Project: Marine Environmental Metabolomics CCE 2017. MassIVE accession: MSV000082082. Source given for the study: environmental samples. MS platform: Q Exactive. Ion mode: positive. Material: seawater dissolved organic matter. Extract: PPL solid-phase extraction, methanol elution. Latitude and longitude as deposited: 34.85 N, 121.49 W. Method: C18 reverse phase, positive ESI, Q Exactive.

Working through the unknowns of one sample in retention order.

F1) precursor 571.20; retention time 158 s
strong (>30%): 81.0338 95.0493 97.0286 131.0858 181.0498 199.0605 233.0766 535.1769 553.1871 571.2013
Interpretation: Low-mass fragments fit 131.0858 C10H11+, 97.0286 C5H5O2+, 95.0493 C6H7O+, 81.0338 C5H5O+.

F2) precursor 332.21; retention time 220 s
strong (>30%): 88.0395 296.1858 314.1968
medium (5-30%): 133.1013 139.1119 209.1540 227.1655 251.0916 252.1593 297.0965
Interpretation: Probably not a sample metabolite as such: calcium adduct ion, CaC16H33N2ONa+. Estimated probability 0.55.

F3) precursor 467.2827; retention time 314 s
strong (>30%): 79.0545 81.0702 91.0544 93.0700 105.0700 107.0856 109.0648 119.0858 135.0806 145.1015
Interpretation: Low-mass fragments fit 135.0806 C9H11O+, 119.0858 C9H11+, 109.0648 C7H9O+, 107.0856 C8H11+, 105.0700 C8H9+, 93.0700 C7H9+, 91.0544 C7H7+, 81.0702 C6H9+, 79.0545 C6H7+. Possible markers: 91.0544 (benzyl or tropylium).

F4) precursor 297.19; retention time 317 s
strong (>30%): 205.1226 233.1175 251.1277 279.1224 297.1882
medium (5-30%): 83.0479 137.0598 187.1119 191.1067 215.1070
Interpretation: Unknown.

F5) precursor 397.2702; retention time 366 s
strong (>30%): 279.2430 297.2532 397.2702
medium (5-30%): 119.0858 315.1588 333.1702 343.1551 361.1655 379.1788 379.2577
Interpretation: Low-mass fragments fit 119.0858 C9H11+.

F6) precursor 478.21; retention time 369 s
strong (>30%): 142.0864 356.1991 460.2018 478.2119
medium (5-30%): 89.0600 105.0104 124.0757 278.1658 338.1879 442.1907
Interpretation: Low-mass fragments fit 142.0864 C7H12NO2+, 124.0757 C7H10NO+, 89.0600 C4H9O2+.

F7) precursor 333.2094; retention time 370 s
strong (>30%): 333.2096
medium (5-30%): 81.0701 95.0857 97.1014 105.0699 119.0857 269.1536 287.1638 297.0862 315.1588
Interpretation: Low-mass fragments fit 119.0857 C9H11+, 105.0699 C8H9+, 97.1014 C7H13+, 95.0857 C7H11+, 81.0701 C6H9+.

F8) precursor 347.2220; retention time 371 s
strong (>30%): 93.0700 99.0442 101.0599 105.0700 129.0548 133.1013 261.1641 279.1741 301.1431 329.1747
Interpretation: Low-mass fragments fit 129.0548 C6H9O3+, 105.0700 C8H9+, 101.0599 C5H9O2+, 99.0442 C5H7O2+, 93.0700 C7H9+.

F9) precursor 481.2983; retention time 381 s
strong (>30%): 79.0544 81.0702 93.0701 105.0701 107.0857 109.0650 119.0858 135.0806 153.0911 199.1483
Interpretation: Low-mass fragments fit 135.0806 C9H11O+, 119.0858 C9H11+, 109.0650 C7H9O+, 107.0857 C8H11+, 105.0701 C8H9+, 93.0701 C7H9+, 81.0702 C6H9+, 79.0544 C6H7+.

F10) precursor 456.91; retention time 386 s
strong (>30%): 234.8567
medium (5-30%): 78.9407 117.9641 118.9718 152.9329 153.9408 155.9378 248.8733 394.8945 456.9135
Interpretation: Likely inorganic or metal-containing ion. Estimated probability 0.80.

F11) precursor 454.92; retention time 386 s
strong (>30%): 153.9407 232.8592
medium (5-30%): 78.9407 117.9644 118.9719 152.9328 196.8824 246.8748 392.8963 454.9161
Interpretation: Likely inorganic or metal-containing ion. Estimated probability 0.80.

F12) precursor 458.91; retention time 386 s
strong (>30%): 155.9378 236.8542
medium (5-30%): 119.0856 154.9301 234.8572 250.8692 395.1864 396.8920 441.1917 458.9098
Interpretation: Likely inorganic or metal-containing ion. Estimated probability 0.80.

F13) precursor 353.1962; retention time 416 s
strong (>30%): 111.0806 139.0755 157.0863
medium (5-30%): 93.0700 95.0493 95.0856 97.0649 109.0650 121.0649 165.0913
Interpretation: Low-mass fragments fit 165.0913 C10H13O2+, 121.0649 C8H9O+, 111.0806 C7H11O+, 109.0650 C7H9O+, 97.0649 C6H9O+, 95.0856 C7H11+, 95.0493 C6H7O+, 93.0700 C7H9+.

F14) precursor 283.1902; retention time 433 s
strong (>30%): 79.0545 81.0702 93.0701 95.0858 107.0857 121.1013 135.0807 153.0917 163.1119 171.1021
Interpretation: Low-mass fragments fit 171.1021 C9H15O3+, 163.1119 C11H15O+, 153.0917 C9H13O2+, 135.0807 C9H11O+, 107.0857 C8H11+, 95.0858 C7H11+, 93.0701 C7H9+, 81.0702 C6H9+, 79.0545 C6H7+.

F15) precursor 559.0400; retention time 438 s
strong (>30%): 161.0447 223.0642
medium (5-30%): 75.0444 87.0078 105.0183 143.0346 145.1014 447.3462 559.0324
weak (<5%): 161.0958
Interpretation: Low-mass fragments fit 161.0447 C6H9O5+, 105.0183 C3H5O4+, 87.0078 C3H3O3+, 75.0444 C3H7O2+.

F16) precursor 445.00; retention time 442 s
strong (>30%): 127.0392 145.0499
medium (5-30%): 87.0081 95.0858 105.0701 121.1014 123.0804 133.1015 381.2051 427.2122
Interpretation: Low-mass fragments fit 145.0499 C6H9O4+, 127.0392 C6H7O3+, 123.0804 C8H11O+, 105.0701 C8H9+, 95.0858 C7H11+, 87.0081 C3H3O3+.

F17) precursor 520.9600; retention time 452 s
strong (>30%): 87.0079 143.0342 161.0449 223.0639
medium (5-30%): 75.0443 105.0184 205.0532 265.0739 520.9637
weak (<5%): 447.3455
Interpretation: Low-mass fragments fit 161.0449 C6H9O5+, 143.0342 C6H7O4+, 105.0184 C3H5O4+, 87.0079 C3H3O3+, 75.0443 C3H7O2+.

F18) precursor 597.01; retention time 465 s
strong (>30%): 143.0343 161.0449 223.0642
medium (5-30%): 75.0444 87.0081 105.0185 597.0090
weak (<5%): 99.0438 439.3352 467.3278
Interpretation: Low-mass fragments fit 161.0449 C6H9O5+, 143.0343 C6H7O4+, 105.0185 C3H5O4+, 87.0081 C3H3O3+, 75.0444 C3H7O2+.

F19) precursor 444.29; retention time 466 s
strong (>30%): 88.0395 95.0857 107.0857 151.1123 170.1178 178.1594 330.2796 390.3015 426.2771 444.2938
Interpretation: Low-mass fragments fit 170.1178 C9H16NO2+, 151.1123 C10H15O+, 107.0857 C8H11+, 95.0857 C7H11+, 88.0395 C3H6NO2+.

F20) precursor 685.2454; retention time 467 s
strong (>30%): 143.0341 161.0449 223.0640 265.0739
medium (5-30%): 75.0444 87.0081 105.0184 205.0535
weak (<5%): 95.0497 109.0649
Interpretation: Low-mass fragments fit 161.0449 C6H9O5+, 143.0341 C6H7O4+, 105.0184 C3H5O4+, 87.0081 C3H3O3+, 75.0444 C3H7O2+.

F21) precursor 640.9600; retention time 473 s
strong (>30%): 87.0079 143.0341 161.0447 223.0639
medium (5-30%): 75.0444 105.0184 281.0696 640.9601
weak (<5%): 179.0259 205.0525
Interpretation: Low-mass fragments fit 161.0447 C6H9O5+, 143.0341 C6H7O4+, 105.0184 C3H5O4+, 87.0079 C3H3O3+, 75.0444 C3H7O2+.

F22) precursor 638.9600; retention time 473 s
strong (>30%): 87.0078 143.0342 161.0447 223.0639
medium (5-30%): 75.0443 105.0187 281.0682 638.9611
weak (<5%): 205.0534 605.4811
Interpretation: Low-mass fragments fit 161.0447 C6H9O5+, 143.0342 C6H7O4+, 105.0187 C3H5O4+, 87.0078 C3H3O3+, 75.0443 C3H7O2+.

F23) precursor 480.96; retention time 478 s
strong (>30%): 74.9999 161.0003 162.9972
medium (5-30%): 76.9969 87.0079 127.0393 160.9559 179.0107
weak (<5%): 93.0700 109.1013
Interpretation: Low-mass fragments fit 127.0393 C6H7O3+, 87.0079 C3H3O3+.

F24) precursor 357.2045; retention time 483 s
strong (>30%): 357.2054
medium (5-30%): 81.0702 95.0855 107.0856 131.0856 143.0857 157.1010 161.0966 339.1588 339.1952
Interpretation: Low-mass fragments fit 143.0857 C11H11+, 131.0856 C10H11+, 107.0856 C8H11+, 95.0855 C7H11+, 81.0702 C6H9+.

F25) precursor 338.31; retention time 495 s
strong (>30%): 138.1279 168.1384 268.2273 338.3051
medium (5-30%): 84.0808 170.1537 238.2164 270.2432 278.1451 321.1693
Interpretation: Low-mass fragments fit 138.1279 C9H16N+, 84.0808 C5H10N+. Possible markers: 84.0808 (lysine or pipecolate immonium).

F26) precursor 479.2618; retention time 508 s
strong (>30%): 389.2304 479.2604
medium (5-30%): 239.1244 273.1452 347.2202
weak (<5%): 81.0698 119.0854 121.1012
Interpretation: Unassigned.

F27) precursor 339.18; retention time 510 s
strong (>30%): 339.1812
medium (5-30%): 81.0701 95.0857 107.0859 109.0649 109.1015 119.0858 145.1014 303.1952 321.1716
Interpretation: Low-mass fragments fit 119.0858 C9H11+, 109.1015 C8H13+, 109.0649 C7H9O+, 107.0859 C8H11+, 95.0857 C7H11+, 81.0701 C6H9+.

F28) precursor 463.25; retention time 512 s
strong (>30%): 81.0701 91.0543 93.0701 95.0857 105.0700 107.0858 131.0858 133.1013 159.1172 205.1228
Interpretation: Low-mass fragments fit 131.0858 C10H11+, 107.0858 C8H11+, 105.0700 C8H9+, 95.0857 C7H11+, 93.0701 C7H9+, 91.0543 C7H7+, 81.0701 C6H9+. Possible markers: 91.0543 (benzyl or tropylium).

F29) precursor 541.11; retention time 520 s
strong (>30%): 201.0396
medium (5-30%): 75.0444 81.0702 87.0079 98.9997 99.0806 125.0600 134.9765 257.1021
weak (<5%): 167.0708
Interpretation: Low-mass fragments fit 125.0600 C7H9O2+, 99.0806 C6H11O+, 87.0079 C3H3O3+, 81.0702 C6H9+, 75.0444 C3H7O2+.

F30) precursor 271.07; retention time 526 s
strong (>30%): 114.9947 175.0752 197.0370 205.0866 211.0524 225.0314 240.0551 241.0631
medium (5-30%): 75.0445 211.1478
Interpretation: Low-mass fragments fit 75.0445 C3H7O2+.

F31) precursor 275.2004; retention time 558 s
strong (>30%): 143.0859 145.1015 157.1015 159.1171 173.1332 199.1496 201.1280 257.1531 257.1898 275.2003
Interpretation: Low-mass fragments fit 173.1332 C13H17+, 143.0859 C11H11+.

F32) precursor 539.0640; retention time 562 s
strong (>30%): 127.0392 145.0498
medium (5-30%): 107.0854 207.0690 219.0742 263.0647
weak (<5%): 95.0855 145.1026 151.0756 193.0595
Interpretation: Low-mass fragments fit 145.0498 C6H9O4+, 127.0392 C6H7O3+, 107.0854 C8H11+.

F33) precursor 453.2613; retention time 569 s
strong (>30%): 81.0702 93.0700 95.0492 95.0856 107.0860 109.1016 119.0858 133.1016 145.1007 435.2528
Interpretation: Low-mass fragments fit 119.0858 C9H11+, 109.1016 C8H13+, 107.0860 C8H11+, 95.0856 C7H11+, 95.0492 C6H7O+, 93.0700 C7H9+, 81.0702 C6H9+.

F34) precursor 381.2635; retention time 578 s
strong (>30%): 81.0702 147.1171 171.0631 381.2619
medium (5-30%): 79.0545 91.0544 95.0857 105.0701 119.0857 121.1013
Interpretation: Low-mass fragments fit 147.1171 C11H15+, 119.0857 C9H11+, 105.0701 C8H9+, 95.0857 C7H11+, 91.0544 C7H7+, 81.0702 C6H9+, 79.0545 C6H7+. Possible markers: 91.0544 (benzyl or tropylium).
